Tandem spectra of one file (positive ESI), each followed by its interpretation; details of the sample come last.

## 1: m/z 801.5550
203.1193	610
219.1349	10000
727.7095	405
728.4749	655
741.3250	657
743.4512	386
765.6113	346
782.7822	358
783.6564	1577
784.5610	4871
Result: [M+NH4]+ of C48H69N3O6; best candidate, uncertain: Irganox 3114, CC(C)(C)c1cc(Cn2c(=O)n(Cc3cc(C(C)(C)C)c(O)c(C(C)(C)C)c3)c(=O)n(Cc3cc(C(C)(C)C)c(O)c(C(C)(C)C)c3)c2=O)cc(C(C)(C)C)c1O. A better scan would help confirm this. Confidence 0.57. Observed at 14.4 min.
Annotated peaks: m/z 203.1193 C12H15N2O+ | m/z 219.1349 C9H19N2O4+
Candidates for C48H69N3O6 [M+NH4]+, with the chance of each: 57% Irganox 3114, CC(C)(C)c1cc(Cn2c(=O)n(Cc3cc(C(C)(C)C)c(O)c(C(C)(C)C)c3)c(=O)n(Cc3cc(C(C)(C)C)c(O)c(C(C)(C)C)c3)c2=O)cc(C(C)(C)C)c1O | 43% something else

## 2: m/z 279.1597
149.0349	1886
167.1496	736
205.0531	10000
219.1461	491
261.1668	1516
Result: Ion formula C16H23O4+; adduct and structure open. A better scan would help confirm this. Much of the strong signal is not assigned to this ion. Observed at 14.5 min.

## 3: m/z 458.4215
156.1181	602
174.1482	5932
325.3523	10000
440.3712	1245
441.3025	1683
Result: Ion formula C27H56NO4+; adduct and structure open. A better scan would help confirm this. Observed at 14.6 min.

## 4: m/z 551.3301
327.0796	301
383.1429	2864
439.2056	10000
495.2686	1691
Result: [M+H]+ of C34H47O4P; best candidate, uncertain: bis(2,4-ditert-butylphenyl) phenyl phosphate, CC(C)(C)c1ccc(OP(=O)(Oc2ccccc2)Oc2ccc(C(C)(C)C)cc2C(C)(C)C)c(C(C)(C)C)c1. Likely class: Organic phosphoric acids and derivatives. Confidence 0.55. Observed at 14.9 min.
Annotated peaks: m/z 383.1429 C22H24O4P+ | m/z 439.2056 C26H32O4P+ | m/z 495.2686 C30H40O4P+ (C4H8 lost)
Candidates for C34H47O4P [M+H]+, with the chance of each: 55% bis(2,4-ditert-butylphenyl) phenyl phosphate, CC(C)(C)c1ccc(OP(=O)(Oc2ccccc2)Oc2ccc(C(C)(C)C)cc2C(C)(C)C)c(C(C)(C)C)c1 | 45% something else

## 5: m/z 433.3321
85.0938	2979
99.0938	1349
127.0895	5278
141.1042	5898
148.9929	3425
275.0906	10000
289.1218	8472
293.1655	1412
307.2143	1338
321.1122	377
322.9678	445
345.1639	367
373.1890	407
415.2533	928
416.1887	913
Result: Best ion formula, uncertain: C27H45O4+. A better scan would help confirm this. Much of the strong signal is not assigned to this ion. Observed at 15.0 min.

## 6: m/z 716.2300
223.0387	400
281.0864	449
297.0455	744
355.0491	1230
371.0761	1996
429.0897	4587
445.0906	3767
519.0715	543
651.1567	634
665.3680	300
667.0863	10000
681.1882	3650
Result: Likely siloxane background ion. A better scan would help confirm this. Confidence 0.93. Observed at 15.1 min.

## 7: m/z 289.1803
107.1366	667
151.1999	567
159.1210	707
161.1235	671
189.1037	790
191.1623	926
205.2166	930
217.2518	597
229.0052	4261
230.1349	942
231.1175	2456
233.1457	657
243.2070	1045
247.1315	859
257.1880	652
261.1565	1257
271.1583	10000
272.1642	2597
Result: Best ion formula, uncertain: C18H25O3+. A better scan would help confirm this. Observed at 15.3 min.

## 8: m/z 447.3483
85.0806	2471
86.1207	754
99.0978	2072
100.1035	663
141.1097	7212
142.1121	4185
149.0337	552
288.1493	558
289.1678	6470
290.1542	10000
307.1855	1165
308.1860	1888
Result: Ion formula C28H47O4+; adduct and structure open. A better scan would help confirm this. Much of the strong signal is not assigned to this ion. Observed at 15.3 min.

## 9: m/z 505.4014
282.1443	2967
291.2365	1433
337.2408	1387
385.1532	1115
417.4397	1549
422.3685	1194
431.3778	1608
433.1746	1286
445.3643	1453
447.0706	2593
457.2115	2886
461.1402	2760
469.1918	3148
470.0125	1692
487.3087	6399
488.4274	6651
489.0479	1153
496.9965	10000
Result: Best ion formula, uncertain: C30H53N2O4+. A better scan would help confirm this. Much of the strong signal is not assigned to this ion. Observed at 15.3 min.

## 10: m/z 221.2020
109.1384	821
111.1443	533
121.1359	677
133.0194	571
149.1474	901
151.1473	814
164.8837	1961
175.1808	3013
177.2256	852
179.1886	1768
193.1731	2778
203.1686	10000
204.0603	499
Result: Best ion formula, uncertain: C14H25N2+. Confidence 0.58. Observed at 15.4 min.
Annotated peaks: m/z 203.1686 C14H21N+•

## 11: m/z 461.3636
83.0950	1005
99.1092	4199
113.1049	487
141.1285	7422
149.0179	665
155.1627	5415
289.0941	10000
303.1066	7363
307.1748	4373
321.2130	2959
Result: Best ion formula, uncertain: C29H49O4+. Much of the strong signal is not assigned to this ion. Observed at 15.4 min.

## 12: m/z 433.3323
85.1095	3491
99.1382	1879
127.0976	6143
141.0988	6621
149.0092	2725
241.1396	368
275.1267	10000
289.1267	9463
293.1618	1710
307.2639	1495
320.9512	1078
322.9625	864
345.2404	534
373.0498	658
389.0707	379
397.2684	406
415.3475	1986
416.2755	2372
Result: Best ion formula, uncertain: C27H45O4+. Much of the strong signal is not assigned to this ion. Observed at 15.5 min.

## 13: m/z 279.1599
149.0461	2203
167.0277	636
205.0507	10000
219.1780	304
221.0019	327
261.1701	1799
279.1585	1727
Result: Ion formula C16H23O4+; adduct and structure open. A better scan would help confirm this. Much of the strong signal is not assigned to this ion. Observed at 15.6 min.

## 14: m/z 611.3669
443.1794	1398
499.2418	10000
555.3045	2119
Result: Best ion formula, uncertain: C40H52O3P+. Likely class: Benzene and substituted derivatives. Confidence 0.66. Observed at 15.6 min.
Annotated peaks: m/z 443.1794 C28H28O3P+ | m/z 499.2418 C32H36O3P+ | m/z 555.3045 C36H44O3P+ (C4H8 lost)
Candidates for C40H51O3P [M+H]+, with the chance of each: 10% CC(C)(C)c1ccc(OP(Oc2ccc(-c3ccccc3)cc2)Oc2ccc(C(C)(C)C)cc2C(C)(C)C)c(C(C)(C)C)c1 (in silico) | 90% something else

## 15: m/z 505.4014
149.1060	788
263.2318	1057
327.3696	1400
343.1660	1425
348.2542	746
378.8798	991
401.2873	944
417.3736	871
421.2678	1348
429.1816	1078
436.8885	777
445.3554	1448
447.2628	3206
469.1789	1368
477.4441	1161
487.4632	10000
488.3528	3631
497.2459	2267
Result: Best ion formula, uncertain: C30H53N2O4+. A better scan would help confirm this. Observed at 15.7 min.

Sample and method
Acquired on: LTQ Velos ETD
Sample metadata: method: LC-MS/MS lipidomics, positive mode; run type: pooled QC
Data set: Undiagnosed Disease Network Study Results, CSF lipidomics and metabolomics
